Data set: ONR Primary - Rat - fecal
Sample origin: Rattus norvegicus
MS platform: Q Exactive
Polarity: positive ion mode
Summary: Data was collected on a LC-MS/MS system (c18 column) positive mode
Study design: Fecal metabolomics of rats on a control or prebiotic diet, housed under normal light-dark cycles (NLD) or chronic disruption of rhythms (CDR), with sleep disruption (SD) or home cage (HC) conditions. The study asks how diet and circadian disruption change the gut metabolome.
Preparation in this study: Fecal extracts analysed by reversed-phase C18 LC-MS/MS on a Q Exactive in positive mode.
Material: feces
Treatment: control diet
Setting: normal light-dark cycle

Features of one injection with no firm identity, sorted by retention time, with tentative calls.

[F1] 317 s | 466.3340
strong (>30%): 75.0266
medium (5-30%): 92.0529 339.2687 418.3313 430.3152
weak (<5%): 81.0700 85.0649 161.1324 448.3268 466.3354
[M+H]+ of C27H47NO3S; a weak lead is CSCCNC(=O)CCC(C)C1CCC2C3CCC4CC(O)CCC4(C)C3CC(O)C12C or something close to it.
Annotated peaks: 466.3354 C27H48NO3S+ (precursor) | 430.3152 C27H44NOS+ loss of 2 H2O | 418.3313 C26H44NO3+ loss of CH4S | 339.2687 C24H35O+ | 161.1324 C12H17+ | 92.0529 C3H10NS+ | 75.0266 C3H7S+
Candidates for C27H47NO3S [M+H]+, with the chance of each: CSCCNC(=O)CCC(C)C1CCC2C3CCC4CC(O)CCC4(C)C3CC(O)C12C (0.25) | CSCCNC(=O)CCC(C)C1CCC2C3C(O)CC4CC(O)CCC4(C)C3CCC12C (0.19) | other (0.56)

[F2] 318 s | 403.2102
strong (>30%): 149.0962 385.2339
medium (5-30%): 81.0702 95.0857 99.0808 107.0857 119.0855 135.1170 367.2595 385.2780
Small ions: 149.0962 C10H13O+, 135.1170 C10H15+, 119.0855 C9H11+, 107.0857 C8H11+, 99.0808 C6H11O+, 95.0857 C7H11+, 81.0702 C6H9+. No confident formula. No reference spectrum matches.

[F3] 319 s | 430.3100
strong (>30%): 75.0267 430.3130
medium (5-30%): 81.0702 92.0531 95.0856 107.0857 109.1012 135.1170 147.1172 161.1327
Small ions: 161.1327 C12H17+, 147.1172 C11H15+, 135.1170 C10H15+, 109.1012 C8H13+, 107.0857 C8H11+, 95.0856 C7H11+, 81.0702 C6H9+. Ranked ion formulas (unconfirmed): C22H44N3O3S+ (score 0.27, explains 92%). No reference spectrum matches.

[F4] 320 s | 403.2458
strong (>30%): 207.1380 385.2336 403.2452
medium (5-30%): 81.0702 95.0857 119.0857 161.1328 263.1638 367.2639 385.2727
Ion formula C22H36NaO5+; adduct and structure open. A better scan would help confirm this.

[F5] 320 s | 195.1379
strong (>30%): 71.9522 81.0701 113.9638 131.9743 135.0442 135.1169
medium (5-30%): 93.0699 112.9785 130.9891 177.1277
Ion C12H19O2+, likely [M+H]+ of C12H18O2; structure open.

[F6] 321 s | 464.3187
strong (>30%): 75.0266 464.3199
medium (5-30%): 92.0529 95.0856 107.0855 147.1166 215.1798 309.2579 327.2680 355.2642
Ion C27H46NO3S+, likely [M+H]+ of C27H45NO3S; structure open.
Annotated peaks: 464.3199 C27H46NO3S+ (precursor) | 355.2642 C24H35O2+ | 327.2680 C23H35O+ | 309.2579 C23H33+ | 215.1798 C16H23+ | 147.1166 C11H15+ | 107.0855 C8H11+ | 95.0856 C7H11+ | 92.0529 C3H10NS+ | 75.0266 C3H7S+
Candidates for C27H45NO3S [M+H]+, with the chance of each: CSCCNC(=O)CCC(C)C1CCC2C3CCC4CC(O)CCC4(C)C3CC(=O)C12C (in silico) (0.12) | other (0.88)

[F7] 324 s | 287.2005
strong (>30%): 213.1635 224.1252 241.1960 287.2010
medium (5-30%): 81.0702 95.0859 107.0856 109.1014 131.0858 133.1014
Ion formula C19H27O2+; adduct and structure open.
Annotated peaks: 287.2010 C19H27O2+ (precursor) | 241.1960 C18H25+ loss of CH2O2 | 213.1635 C16H21+ loss of C3H6O2 | 133.1014 C10H13+ | 131.0858 C10H11+ | 109.1014 C8H13+ | 107.0856 C8H11+ | 95.0859 C7H11+ | 81.0702 C6H9+

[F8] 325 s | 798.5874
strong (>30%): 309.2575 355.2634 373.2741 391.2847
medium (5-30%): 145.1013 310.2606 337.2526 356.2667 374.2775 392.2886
[2M+NH4]+ of C24H38O4; probably 12-Ketolithocholic acid, CC(CCC(=O)O)C1CCC2C3CCC4CC(O)CCC4(C)C3CC(=O)C12C or a near isomer. Another ion of the same compound would help confirm this.
Annotated peaks: 391.2847 C24H39O4+ | 373.2741 C24H37O3+ | 355.2634 C24H35O2+ | 337.2526 C24H33O+ | 309.2575 C23H33+ | 145.1013 C11H13+

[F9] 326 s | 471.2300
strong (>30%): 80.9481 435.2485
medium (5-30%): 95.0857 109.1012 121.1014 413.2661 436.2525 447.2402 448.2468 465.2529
Small ions: 121.1014 C9H13+, 109.1012 C8H13+, 95.0857 C7H11+. No confident formula. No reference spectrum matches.

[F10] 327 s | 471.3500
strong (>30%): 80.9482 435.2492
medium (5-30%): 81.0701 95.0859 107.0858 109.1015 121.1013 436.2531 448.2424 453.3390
Precursor loses H2O to 453.3390. Small ions: 121.1013 C9H13+, 109.1015 C8H13+, 107.0858 C8H11+, 95.0859 C7H11+, 81.0701 C6H9+. No confident formula. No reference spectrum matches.

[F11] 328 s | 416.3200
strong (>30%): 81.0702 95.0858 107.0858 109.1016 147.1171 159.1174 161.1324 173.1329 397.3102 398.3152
Small ions: 173.1329 C13H17+, 161.1324 C12H17+, 159.1174 C12H15+, 147.1171 C11H15+, 109.1016 C8H13+, 107.0858 C8H11+, 95.0858 C7H11+, 81.0702 C6H9+. No confident formula. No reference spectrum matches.

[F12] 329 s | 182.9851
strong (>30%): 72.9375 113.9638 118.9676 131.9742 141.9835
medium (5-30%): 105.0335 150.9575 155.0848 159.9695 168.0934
Likely inorganic or metal-containing ion.

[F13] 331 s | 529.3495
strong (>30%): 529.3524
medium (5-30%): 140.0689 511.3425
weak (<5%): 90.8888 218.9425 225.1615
Best ion formula, uncertain: C30H50NaO6+.

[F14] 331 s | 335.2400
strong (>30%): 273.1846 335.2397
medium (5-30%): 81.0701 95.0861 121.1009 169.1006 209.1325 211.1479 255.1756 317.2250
Small ions: 121.1009 C9H13+, 95.0861 C7H11+, 81.0701 C6H9+. No confident formula. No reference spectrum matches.

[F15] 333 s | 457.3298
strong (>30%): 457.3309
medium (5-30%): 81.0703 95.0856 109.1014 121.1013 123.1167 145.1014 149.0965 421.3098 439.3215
Best ion formula, uncertain: C29H45O4+. A better scan would help confirm this.
Annotated peaks: 457.3309 C29H45O4+ (precursor) | 439.3215 C29H43O3+ loss of H2O | 421.3098 C29H41O2+ loss of 2 H2O | 149.0965 C10H13O+ | 145.1014 C11H13+ | 123.1167 C9H15+ | 121.1013 C9H13+ | 109.1014 C8H13+ | 95.0856 C7H11+ | 81.0703 C6H9+

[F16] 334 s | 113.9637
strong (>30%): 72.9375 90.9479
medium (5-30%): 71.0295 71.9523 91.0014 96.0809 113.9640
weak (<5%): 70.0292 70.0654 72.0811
Likely iron adduct ion: FeC2H4NO+.

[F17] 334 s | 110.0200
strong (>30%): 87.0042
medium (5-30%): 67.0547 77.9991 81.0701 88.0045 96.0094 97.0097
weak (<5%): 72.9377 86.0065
No confident formula. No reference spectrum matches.

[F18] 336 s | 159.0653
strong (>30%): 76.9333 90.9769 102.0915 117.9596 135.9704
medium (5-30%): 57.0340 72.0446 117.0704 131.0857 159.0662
Best ion formula, uncertain: C7H11O4+.

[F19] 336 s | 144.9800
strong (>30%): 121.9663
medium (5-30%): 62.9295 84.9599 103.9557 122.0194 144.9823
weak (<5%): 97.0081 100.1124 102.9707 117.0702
Likely inorganic or metal-containing ion.

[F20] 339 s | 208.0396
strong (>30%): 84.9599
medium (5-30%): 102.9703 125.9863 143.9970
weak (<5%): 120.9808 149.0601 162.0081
Likely calcium adduct ion: CaC7H10N3O2+.

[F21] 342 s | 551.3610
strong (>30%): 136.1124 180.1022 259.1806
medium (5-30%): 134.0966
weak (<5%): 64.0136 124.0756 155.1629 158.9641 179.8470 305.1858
Ranked ion formulas (unconfirmed): C30H52N2O5P+ (score 0.76, explains 80%). Top candidate: [M+H]+ of C30H51N2O5P. Under C30H52N2O5P+: peaks explained: 259.1806 C16H23N2O+, 180.1022 C10H14NO2+, 136.1124 C9H14N+, 134.0966 C9H12N+. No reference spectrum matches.

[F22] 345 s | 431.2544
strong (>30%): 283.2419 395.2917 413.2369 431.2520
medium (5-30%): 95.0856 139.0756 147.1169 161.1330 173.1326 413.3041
Small ions: 173.1326 C13H17+, 161.1330 C12H17+, 147.1169 C11H15+, 139.0756 C8H11O2+, 95.0856 C7H11+. No confident formula. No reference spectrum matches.

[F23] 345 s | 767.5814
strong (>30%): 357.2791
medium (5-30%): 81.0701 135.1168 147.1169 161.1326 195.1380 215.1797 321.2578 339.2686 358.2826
[M+H]+ of C48H78O7; a weak lead is CC(CCC(=O)OC1CCC2(C)C(CCC3C2CC(O)C2(C)C(C(C)CCC(=O)O)CCC32)C1)C1CCC2C3CCC4CC(O)CCC4(C)C3CC(O)C12C or something close to it.
Annotated peaks: 357.2791 C24H37O2+ | 339.2686 C24H35O+ | 321.2578 C24H33+ | 215.1797 C16H23+ | 195.1380 C12H19O2+ | 161.1326 C12H17+ | 147.1169 C11H15+ | 135.1168 C10H15+ | 81.0701 C6H9+

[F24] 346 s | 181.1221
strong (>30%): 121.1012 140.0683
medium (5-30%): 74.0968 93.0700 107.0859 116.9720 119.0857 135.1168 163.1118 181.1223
Ion C11H17O2+, likely [M+H]+ of C11H16O2; structure open.
Annotated peaks: 181.1223 C11H17O2+ (precursor) | 163.1118 C11H15O+ loss of H2O | 135.1168 C10H15+ loss of CH2O2 | 121.1012 C9H13+ loss of C2H4O2 | 119.0857 C9H11+ loss of C2H6O2 | 107.0859 C8H11+ loss of C3H6O2 | 93.0700 C7H9+ loss of C4H8O2

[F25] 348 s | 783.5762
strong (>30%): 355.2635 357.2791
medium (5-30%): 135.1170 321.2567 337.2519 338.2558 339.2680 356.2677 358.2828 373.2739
Best ion formula, uncertain: C48H79O8+.
Annotated peaks: 373.2739 C24H37O3+ | 357.2791 C24H37O2+ | 355.2635 C24H35O2+ | 339.2680 C24H35O+ | 337.2519 C24H33O+ | 135.1170 C10H15+
Candidates for C48H78O8 [M+H]+, with the chance of each: CC(CCC(=O)O)C1CCC2C3C(O)CC4CC(OC(=O)CCC(C)C5CCC6C7C(O)CC8CC(O)CCC8(C)C7CC(O)C56C)CCC4(C)C3CCC12C (0.08) | CC(CCC(=O)OC1CCC2(C)C(C1)CC(O)C1C2CC(O)C2(C)C(C(C)CCC(=O)O)CCC12)C1CCC2C3CCC4CC(O)CCC4(C)C3CC(O)C12C (0.03) | other (0.89)

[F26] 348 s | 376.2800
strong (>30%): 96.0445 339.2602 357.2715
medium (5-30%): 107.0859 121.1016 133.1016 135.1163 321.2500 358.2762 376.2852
Small ions: 133.1016 C10H13+, 121.1016 C9H13+, 107.0859 C8H11+, 96.0445 C5H6NO+. No confident formula. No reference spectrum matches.

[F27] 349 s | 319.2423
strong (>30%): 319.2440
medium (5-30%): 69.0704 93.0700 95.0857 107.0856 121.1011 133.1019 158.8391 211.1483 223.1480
Ion formula C24H31+; adduct and structure open. A better scan would help confirm this.
Annotated peaks: 319.2440 C24H31+ (precursor) | 223.1480 C17H19+ loss of C7H12 | 211.1483 C16H19+ | 133.1019 C10H13+ | 121.1011 C9H13+ | 107.0856 C8H11+ | 95.0857 C7H11+ | 93.0700 C7H9+ | 69.0704 C5H9+

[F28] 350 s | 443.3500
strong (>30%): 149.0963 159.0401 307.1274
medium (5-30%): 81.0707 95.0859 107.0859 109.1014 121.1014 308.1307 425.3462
Ion formula C29H47O3+; adduct and structure open. A better scan would help confirm this. Much of the strong signal is not assigned to this ion.

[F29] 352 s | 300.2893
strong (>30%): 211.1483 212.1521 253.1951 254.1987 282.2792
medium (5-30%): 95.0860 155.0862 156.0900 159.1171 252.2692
Ion C18H38NO2+, likely [M+H]+ of C18H37NO2; structure open. Much of the strong signal is not assigned to this ion.

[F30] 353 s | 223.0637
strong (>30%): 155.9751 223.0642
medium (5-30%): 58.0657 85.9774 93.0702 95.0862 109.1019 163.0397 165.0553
Likely inorganic or metal-containing ion. A better scan would help confirm this.

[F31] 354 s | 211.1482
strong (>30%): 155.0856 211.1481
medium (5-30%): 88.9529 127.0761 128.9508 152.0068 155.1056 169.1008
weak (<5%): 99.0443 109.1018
Ion formula C16H19+; adduct and structure open. A better scan would help confirm this.
Annotated peaks: 211.1481 C16H19+ (precursor) | 169.1008 C13H13+ loss of C3H6 | 155.0856 C12H11+ loss of C4H8 | 109.1018 C8H13+

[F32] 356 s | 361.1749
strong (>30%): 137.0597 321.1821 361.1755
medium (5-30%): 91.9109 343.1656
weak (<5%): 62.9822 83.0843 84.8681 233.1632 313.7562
Precursor loses H2O to 343.1656. Ranked ion formulas (unconfirmed): C19H25N2O5+ (score 0.85, explains 59%). Top candidate: [M+H]+ of C19H24N2O5. Under C19H25N2O5+: peaks explained: 343.1656 C19H23N2O4+, 137.0597 C8H9O2+. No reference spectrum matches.

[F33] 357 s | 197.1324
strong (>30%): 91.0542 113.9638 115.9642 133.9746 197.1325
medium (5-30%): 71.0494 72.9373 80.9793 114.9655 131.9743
Best ion formula, uncertain: C15H17+. A better scan would help confirm this. Much of the strong signal is not assigned to this ion.

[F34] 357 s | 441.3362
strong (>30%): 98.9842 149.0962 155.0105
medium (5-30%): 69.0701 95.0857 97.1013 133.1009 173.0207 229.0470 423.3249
Best ion formula, uncertain: C29H45O3+. A better scan would help confirm this. Much of the strong signal is not assigned to this ion.
